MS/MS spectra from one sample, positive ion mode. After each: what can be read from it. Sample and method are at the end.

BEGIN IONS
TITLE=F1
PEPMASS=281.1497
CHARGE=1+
124.0758 11 C7H10NO+ (loss of C7H11NO3)
136.0619 12
162.0413 8
176.1071 5 C11H14NO+ (loss of C3H7NO3)
178.1098 2
192.1021 3 C11H14NO2+ (loss of C3H7NO2)
218.1176 3 C13H16NO2+ (loss of CH5NO2)
235.1083 2 C12H15N2O3+ (loss of C2H6O)
235.1456 4
236.0916 2 C12H14NO4+ (loss of C2H7N)
236.1276 3 C13H18NO3+ (loss of CH3NO)
245.1301 10
246.1125 2 C14H16NO3+ (loss of H2O + NH3)
263.1039 7
263.1394 24 C14H19N2O3+ (loss of H2O)
264.0878 3
264.1240 6 C14H18NO4+ (loss of NH3)
281.1505 100 C14H21N2O4+ precursor
END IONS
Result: Best ion formula, uncertain: C14H21N2O4+. RT 2.4 min.

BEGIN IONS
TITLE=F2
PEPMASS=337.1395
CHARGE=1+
99.0439 4 C5H7O2+
124.0762 4 C7H10NO+
157.1013 5 C12H13+ (loss of C4H8N2O6)
161.0965 4 C11H13O+ (loss of C5H8N2O5)
170.0818 4 C8H12NO3+ (loss of C8H9NO3)
273.1206 8 C12H19NO6+•
274.1081 6 C15H16NO4+ (loss of CH5NO2)
275.1393 5 C15H19N2O3+ (loss of CH2O3)
277.1175 8 C14H17N2O4+ (loss of C2H4O2)
291.1335 14 C15H19N2O4+ (loss of CH2O2)
293.1503 6 C15H21N2O4+ (loss of CO2)
301.1173 12
319.0910 6
319.1287 43 C16H19N2O5+ (loss of H2O)
319.1655 10
320.1156 14
320.1594 5
337.1401 100 C16H21N2O6+ precursor
END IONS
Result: Likely formula C16H20N2O6 ([M+H]+, ion C16H21N2O6+). RT 2.5 min.

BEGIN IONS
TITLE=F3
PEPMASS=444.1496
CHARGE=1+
271.0970 27 C16H15O4+ (loss of C3H11NO7)
299.0916 26 C17H15O5+ (loss of C2H11NO6)
299.1281 23 C18H19O4+ (loss of CH7NO7)
317.1024 35 C17H17O6+ (loss of C2H9NO5)
327.0867 22 C18H15O6+ (loss of CH11NO5)
327.1209 25
335.1131 23 C17H19O7+ (loss of C2H7NO4)
345.0970 52 C18H17O7+ (loss of CH9NO4)
345.1340 42
363.1081 83 C18H19O8+ (loss of CH7NO3)
373.0919 45 C19H17O8+ (loss of H9NO3)
373.1293 34
381.1187 38 C18H21O9+ (loss of CH5NO2)
391.1024 79 C19H19O9+ (loss of 2 H2O + NH3)
391.1412 48
409.1107 100
409.1551 23
427.1209 40
END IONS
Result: Likely formula C19H22O11 ([M+NH4]+, ion C19H26NO11+). RT 2.5 min.

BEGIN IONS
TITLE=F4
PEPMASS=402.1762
231.1018 22
257.0811 19 C15H13O4+ (loss of C3H15NO5)
259.0970 21 C15H15O4+ (loss of C3H13NO5)
275.0918 32 C15H15O5+ (loss of C3H13NO4)
285.1127 22 C17H17O4+ (loss of CH11NO5)
293.1024 22 C15H17O6+ (loss of C3H11NO3)
303.0868 46 C16H15O6+ (loss of C2H13NO3)
303.1232 47 C17H19O5+ (loss of CH9NO4)
321.0973 71 C16H17O7+ (loss of C2H11NO2)
321.1339 30 C17H21O6+ (loss of CH7NO3)
331.0815 26
331.1182 41 C18H19O6+ (loss of H9NO3)
339.1081 40 C16H19O8+ (loss of C2H9NO)
349.0919 64
349.1291 59 C18H21O7+ (loss of 2 H2O + NH3)
367.1028 100
367.1406 48
385.1100 46
END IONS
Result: Likely formula C18H24O9 ([M+NH4]+, ion C18H28NO9+). RT 2.5 min.

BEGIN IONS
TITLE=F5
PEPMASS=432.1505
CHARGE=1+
259.0965 23 C15H15O4+ (loss of C3H11NO7)
287.0927 29
289.1085 24
291.0871 24 C15H15O6+ (loss of C3H11NO5)
305.1033 42
315.0875 35 C17H15O6+ (loss of CH11NO5)
315.1245 26
333.0981 59 C17H17O7+ (loss of CH9NO4)
333.1349 31
351.1087 76 C17H19O8+ (loss of CH7NO3)
351.1459 24
361.0926 41 C18H17O8+ (loss of H9NO3)
361.1302 44
369.1197 37
379.1035 82 C18H19O9+ (loss of 2 H2O + NH3)
379.1411 44
397.1111 100
415.1183 28
END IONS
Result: Likely formula C18H22O11 ([M+NH4]+, ion C18H26NO11+). RT 2.5 min.

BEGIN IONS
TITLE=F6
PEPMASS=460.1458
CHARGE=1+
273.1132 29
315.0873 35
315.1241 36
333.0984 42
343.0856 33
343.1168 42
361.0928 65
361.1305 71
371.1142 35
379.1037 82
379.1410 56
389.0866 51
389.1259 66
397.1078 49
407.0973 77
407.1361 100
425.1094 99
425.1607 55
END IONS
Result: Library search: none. Formula: undetermined. Losses from the precursor: H2O + NH3 to 425.1094. RT 2.5 min.

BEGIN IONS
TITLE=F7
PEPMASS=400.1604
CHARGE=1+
85.0287 25 C4H5O2+
99.0442 43 C5H7O2+
111.0442 25 C6H7O2+
273.1124 30 C16H17O4+ (loss of C2H9NO5)
301.1075 51 C17H17O5+ (loss of CH9NO4)
319.0819 38 C16H15O7+ (loss of C2H11NO2)
319.1182 63 C17H19O6+ (loss of CH7NO3)
329.1024 32 C18H17O6+ (loss of H9NO3)
337.0930 27 C16H17O8+ (loss of C2H9NO)
337.1302 27
347.0762 29
347.1131 76 C18H19O7+ (loss of 2 H2O + NH3)
347.1500 26
365.0869 51
365.1245 100
383.0981 26
383.1355 54
400.1613 30 C18H26NO9+ precursor
END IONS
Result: Likely formula C18H22O9 ([M+NH4]+, ion C18H26NO9+). RT 2.5 min.

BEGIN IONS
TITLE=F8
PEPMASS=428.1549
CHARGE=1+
114.0914 25
239.1077 18 C16H15O2+ (loss of C3H11NO8)
259.0971 20 C15H15O4+ (loss of C4H11NO6)
283.0967 21 C17H15O4+ (loss of C2H11NO6)
301.1072 29 C17H17O5+ (loss of C2H9NO5)
319.1188 20 C17H19O6+ (loss of C2H7NO4)
329.1021 42 C18H17O6+ (loss of CH9NO4)
329.1395 22
347.1133 60 C18H19O7+ (loss of CH7NO3)
357.0965 26 C19H17O7+ (loss of H9NO3)
357.1350 20
365.1259 32
375.1085 65 C19H19O8+ (loss of 2 H2O + NH3)
375.1461 19
393.0801 18
393.1200 100
411.1307 61
428.1518 29 C19H26NO10+ precursor
END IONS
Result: The ion is C19H26NO10+. RT 2.5 min.

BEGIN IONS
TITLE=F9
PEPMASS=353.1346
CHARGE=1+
201.0902 11 C13H13O2+ (loss of C3H8N2O5)
229.0859 10 C14H13O3+ (loss of C2H8N2O4)
246.1125 10 C14H16NO3+ (loss of C2H5NO4)
271.0984 13
275.1011 12 C11H17NO7+•
289.1156 21 C12H19NO7+•
290.1034 11 C15H16NO5+ (loss of CH5NO2)
291.1341 14 C15H19N2O4+ (loss of CH2O3)
293.1126 13 C14H17N2O5+ (loss of C2H4O2)
307.1278 23
317.1109 24
317.1451 12
318.0986 18
335.1233 86 C16H19N2O6+ (loss of H2O)
335.1609 32
336.1106 25
336.1508 18
353.1340 100 C16H21N2O7+ precursor
END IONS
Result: Best ion formula, uncertain: C16H21N2O7+. RT 2.5 min.

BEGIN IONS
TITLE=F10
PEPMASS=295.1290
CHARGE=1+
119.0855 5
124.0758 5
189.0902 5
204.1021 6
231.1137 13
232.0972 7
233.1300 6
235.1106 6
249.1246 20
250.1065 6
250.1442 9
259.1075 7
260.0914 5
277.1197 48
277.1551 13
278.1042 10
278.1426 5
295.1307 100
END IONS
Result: The ion is C14H19N2O5+. RT 2.6 min.

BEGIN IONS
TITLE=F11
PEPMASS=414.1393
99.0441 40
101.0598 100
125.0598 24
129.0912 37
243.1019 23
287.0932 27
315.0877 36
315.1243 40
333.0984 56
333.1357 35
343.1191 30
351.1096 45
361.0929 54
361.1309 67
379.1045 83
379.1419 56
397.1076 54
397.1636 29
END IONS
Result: Likely formula C18H20O10 ([M+NH4]+, ion C18H24NO10+). RT 2.6 min.

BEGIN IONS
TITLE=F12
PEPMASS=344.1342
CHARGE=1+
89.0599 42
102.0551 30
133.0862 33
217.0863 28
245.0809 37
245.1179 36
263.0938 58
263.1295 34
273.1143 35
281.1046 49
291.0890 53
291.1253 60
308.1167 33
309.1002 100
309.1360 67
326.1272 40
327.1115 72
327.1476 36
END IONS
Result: The ion is C15H22NO8+. A better scan would help confirm this. RT 2.7 min.

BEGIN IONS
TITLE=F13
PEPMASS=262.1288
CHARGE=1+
82.0653 8 C5H8N+ (loss of C6H12O6)
98.0601 7 C5H8NO+ (loss of C6H12O5)
123.0805 15 C8H11O+ (loss of C3H9NO5)
125.0597 7 C7H9O2+ (loss of C4H11NO4)
126.0551 100 C6H8NO2+ (loss of C5H12O4)
130.0865 8 C6H12NO2+ (loss of C5H8O4)
144.0657 10 C6H10NO3+ (loss of C5H10O3)
150.0551 7 C8H8NO2+ (loss of C3H12O4)
152.0707 23 C8H10NO2+ (loss of C3H10O4)
157.0861 9 C8H13O3+ (loss of C3H7NO3)
166.0863 8 C9H12NO2+ (loss of C2H8O4)
168.0657 45 C8H10NO3+ (loss of C3H10O3)
172.0973 9 C8H14NO3+ (loss of C3H6O3)
184.0970 19 C9H14NO3+ (loss of C2H6O3)
220.1182 54 C9H18NO5+ (loss of C2H2O)
226.1072 12 C11H16NO4+ (loss of 2 H2O)
227.0919 9 C11H15O5+ (loss of H2O + NH3)
244.1159 18
END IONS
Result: Likely formula C11H19NO6 ([M+H]+, ion C11H20NO6+). RT 2.7 min.

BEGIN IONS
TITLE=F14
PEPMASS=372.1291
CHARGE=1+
227.1070 25 C15H15O2+ (loss of CH7NO7)
231.1018 21 C14H15O3+ (loss of C2H7NO6)
245.0816 24 C14H13O4+ (loss of C2H9NO5)
245.1179 25 C15H17O3+ (loss of CH5NO6)
273.0763 20 C15H13O5+ (loss of CH9NO4)
273.1124 46
291.0869 44 C15H15O6+ (loss of CH7NO3)
291.1232 45
301.1072 43
309.0975 35 C15H17O7+ (loss of CH5NO2)
319.0814 38 C16H15O7+ (loss of 2 H2O + NH3)
319.1180 77
336.1094 25
337.0924 67 C16H17O8+ (loss of H2O + NH3)
337.1291 100
354.1165 29
355.1035 45 C16H19O9+ (loss of NH3)
355.1404 42
END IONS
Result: The ion is C16H22NO9+. RT 2.7 min.

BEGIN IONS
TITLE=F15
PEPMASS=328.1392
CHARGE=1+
103.0390 20 C4H7O3+
124.0758 13 C7H10NO+
152.0707 15 C8H10NO2+ (loss of C7H12O5)
166.0863 20 C9H12NO2+ (loss of C6H10O5)
218.1174 14 C13H16NO2+ (loss of C2H6O5)
220.1332 17 C13H18NO2+ (loss of C2H4O5)
236.1282 40 C13H18NO3+ (loss of C2H4O4)
247.0963 19 C14H15O4+ (loss of CH7NO3)
264.1236 47 C14H18NO4+ (loss of CH2O2 + H2O)
265.1082 13 C14H17O5+ (loss of CH5NO2)
275.0922 15 C15H15O5+ (loss of 2 H2O + NH3)
292.1188 59 C15H18NO5+ (loss of 2 H2O)
293.1041 31
293.1395 15
310.0926 17
310.1298 100 C15H20NO6+ (loss of H2O)
311.1173 40
328.1438 44
END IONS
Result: Likely formula C15H21NO7 ([M+H]+, ion C15H22NO7+). RT 2.7 min.

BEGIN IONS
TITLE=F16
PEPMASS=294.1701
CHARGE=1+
96.0808 4 C6H10N+ (loss of C10H14O4)
115.0754 4 C6H11O2+ (loss of C10H13NO2)
165.0909 2 C10H13O2+ (loss of C6H11NO2)
179.1065 3 C11H15O2+ (loss of C5H9NO2)
223.1333 2 C13H19O3+ (loss of C3H5NO)
230.1187 2 C14H16NO2+ (loss of C2H8O2)
230.1543 4 C15H20NO+ (loss of CH2O2 + H2O)
241.1438 2 C13H21O4+ (loss of C3H3N)
248.1280 3 C14H18NO3+ (loss of C2H6O)
248.1656 3 C15H22NO2+ (loss of CH2O2)
249.1246 2
258.1128 2
276.0882 3
276.1238 12
276.1600 7 C16H22NO3+ (loss of H2O)
277.1187 3
277.1556 1
294.1705 100 C16H24NO4+ precursor
END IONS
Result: The ion is C16H24NO4+. RT 2.8 min.

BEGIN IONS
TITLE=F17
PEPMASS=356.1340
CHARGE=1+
87.0443 37 C4H7O2+
99.0442 68 C5H7O2+
101.0599 62 C5H9O2+
111.0442 100 C6H7O2+
143.0706 85 C7H11O3+
275.0924 47 C15H15O5+ (loss of CH7NO3)
275.1285 39
292.1193 38
293.1043 41
303.0876 40
303.1235 62
320.1144 47
321.0993 84
321.1358 83
338.1248 93
339.1116 99
339.1475 58
356.1353 74 C16H22NO8+ precursor
END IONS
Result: Best ion formula, uncertain: C16H22NO8+. RT 2.8 min.

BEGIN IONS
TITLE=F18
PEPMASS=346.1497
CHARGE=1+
110.0602 26
177.0912 22 C11H13O2+ (loss of C4H11NO6)
201.0911 20 C13H13O2+ (loss of C2H11NO6)
205.0861 22 C12H13O3+ (loss of C3H11NO5)
219.1015 29 C13H15O3+ (loss of C2H9NO5)
247.0969 49 C14H15O4+ (loss of CH9NO4)
251.0918 19 C13H15O5+ (loss of C2H9NO3)
265.0725 21
265.1084 62
275.0927 32
283.0824 23 C13H15O7+ (loss of C2H9NO)
283.1190 31
293.1031 74 C15H17O6+ (loss of 2 H2O + NH3)
293.1392 28
311.0771 27
311.1140 100
311.1497 22
329.1243 40 C15H21O8+ (loss of NH3)
END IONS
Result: The ion is C15H24NO8+. RT 2.9 min.

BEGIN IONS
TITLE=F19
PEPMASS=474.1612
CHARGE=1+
111.0443 26 C6H7O2+
285.1126 28 C17H17O4+ (loss of C3H11NO8)
301.1082 21 C17H17O5+ (loss of C3H11NO7)
329.1027 33 C18H17O6+ (loss of C2H11NO6)
331.1190 21
333.0970 22 C17H17O7+ (loss of C3H11NO5)
347.1130 38 C18H19O7+ (loss of C2H9NO5)
357.0974 39 C19H17O7+ (loss of CH11NO5)
357.1349 27
375.1079 64 C19H19O8+ (loss of CH9NO4)
375.1458 32
393.1179 81 C19H21O9+ (loss of CH7NO3)
403.0942 40
403.1484 37 C17H25NO10+•
411.1313 35
421.1065 88
421.1564 32
439.1208 100
END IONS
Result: The ion is C20H28NO12+. RT 2.9 min.

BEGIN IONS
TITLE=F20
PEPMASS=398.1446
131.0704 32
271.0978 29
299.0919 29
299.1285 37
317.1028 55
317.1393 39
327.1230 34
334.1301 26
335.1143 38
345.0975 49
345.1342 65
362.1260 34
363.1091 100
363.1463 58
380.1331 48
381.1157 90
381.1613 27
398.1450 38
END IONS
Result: The ion is C18H24NO9+. RT 2.9 min.

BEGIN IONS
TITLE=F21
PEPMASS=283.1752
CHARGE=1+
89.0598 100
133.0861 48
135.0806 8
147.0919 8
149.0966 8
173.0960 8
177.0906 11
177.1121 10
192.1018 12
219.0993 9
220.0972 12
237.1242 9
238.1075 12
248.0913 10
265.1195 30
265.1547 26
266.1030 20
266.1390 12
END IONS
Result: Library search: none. Formula: undetermined. Fragments with one fitting formula: 147.0919 C9H11N2+, 133.0861 C6H13O3+, 89.0598 C4H9O2+. Often a marker: 133.0861 (polyethylene glycol unit), 89.0598 (polyethylene glycol unit); isomers are possible. RT 3.0 min.

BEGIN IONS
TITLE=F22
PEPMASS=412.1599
285.1125 28 C17H17O4+ (loss of C2H9NO5)
303.1237 16 C17H19O5+ (loss of C2H7NO4)
313.1076 36 C18H17O5+ (loss of CH9NO4)
313.1442 19
331.1186 53 C18H19O6+ (loss of CH7NO3)
331.1551 16
341.1026 20 C19H17O6+ (loss of H9NO3)
348.1083 16 C17H18NO7+ (loss of C2H8O2)
349.1308 34
359.1139 61 C19H19O7+ (loss of 2 H2O + NH3)
359.1504 26
376.1437 23
377.0856 23
377.1256 100
394.1126 16
394.1555 35
395.1379 81
412.1540 27
END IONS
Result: Likely formula C19H22O9 ([M+NH4]+, ion C19H26NO9+). RT 3.0 min.

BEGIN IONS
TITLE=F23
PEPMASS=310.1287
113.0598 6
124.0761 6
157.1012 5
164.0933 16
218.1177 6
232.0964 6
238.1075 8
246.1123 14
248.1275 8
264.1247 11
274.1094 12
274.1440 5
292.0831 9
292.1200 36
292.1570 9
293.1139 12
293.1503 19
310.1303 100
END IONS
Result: The ion is C15H20NO6+. This ion alone may not settle the call. RT 3.0 min.

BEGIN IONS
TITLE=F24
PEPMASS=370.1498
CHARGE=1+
99.0442 31 C5H7O2+
111.0442 23 C6H7O2+
243.1023 25 C15H15O3+ (loss of C2H9NO5)
261.1125 23 C15H17O4+ (loss of C2H7NO4)
271.0969 30 C16H15O4+ (loss of CH9NO4)
271.1329 23
289.1078 48 C16H17O5+ (loss of CH7NO3)
299.1283 22
307.1201 39
317.1028 51 C17H17O6+ (loss of 2 H2O + NH3)
317.1395 45
334.1296 30 C17H20NO6+ (loss of 2 H2O)
335.1144 100
335.1503 37
352.1030 31
352.1406 47
353.1269 95
370.1514 50 C17H24NO8+ precursor
END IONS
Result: The ion is C17H24NO8+. RT 3.0 min.

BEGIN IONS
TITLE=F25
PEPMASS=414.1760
101.0599 32 C5H9O2+
269.1175 29 C17H17O3+ (loss of C2H11NO6)
287.0925 30 C16H15O5+ (loss of C3H13NO4)
287.1281 37 C17H19O4+ (loss of C2H9NO5)
297.1126 29 C18H17O4+ (loss of CH11NO5)
305.1024 27 C16H17O6+ (loss of C3H11NO3)
315.0870 34 C17H15O6+ (loss of C2H13NO3)
315.1230 64 C18H19O5+ (loss of CH9NO4)
333.0973 61 C17H17O7+ (loss of C2H11NO2)
333.1342 61 C18H21O6+ (loss of CH7NO3)
343.1181 51 C19H19O6+ (loss of H9NO3)
351.1082 44 C17H19O8+ (loss of C2H9NO)
361.0916 58
361.1289 87 C19H21O7+ (loss of 2 H2O + NH3)
379.1029 100
379.1404 91
397.1142 69
397.1540 39
END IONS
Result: Likely formula C19H24O9 ([M+NH4]+, ion C19H28NO9+). RT 3.0 min.

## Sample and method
Source given for the study: environmental samples
Instrument: Q Exactive
Study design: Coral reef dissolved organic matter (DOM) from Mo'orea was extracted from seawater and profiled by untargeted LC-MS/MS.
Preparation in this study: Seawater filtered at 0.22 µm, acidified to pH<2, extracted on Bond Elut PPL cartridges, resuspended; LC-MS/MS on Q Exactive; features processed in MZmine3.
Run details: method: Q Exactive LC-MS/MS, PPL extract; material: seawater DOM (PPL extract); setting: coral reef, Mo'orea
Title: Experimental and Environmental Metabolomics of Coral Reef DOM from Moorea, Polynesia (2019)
